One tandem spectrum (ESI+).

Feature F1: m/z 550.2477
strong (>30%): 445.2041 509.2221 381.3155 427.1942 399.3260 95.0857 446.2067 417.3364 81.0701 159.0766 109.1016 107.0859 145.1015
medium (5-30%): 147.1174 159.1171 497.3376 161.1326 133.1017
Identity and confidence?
By mass alone: 161.1326 C12H17+, 159.1171 C12H15+, 159.0766 C6H11N2O3+, 147.1174 C11H15+, 145.1015 C11H13+, 133.1017 C10H13+, 109.1016 C8H13+, 107.0859 C8H11+, 95.0857 C7H11+, 81.0701 C6H9+. No confident formula. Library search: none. It comes off at 243 s.

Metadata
Organism or sample type: Mus musculus
Instrument: Q-Exactive
Preparation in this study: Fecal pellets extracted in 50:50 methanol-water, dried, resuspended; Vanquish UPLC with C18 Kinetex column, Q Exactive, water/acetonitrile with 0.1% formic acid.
Material: feces
Project: assorted dataset
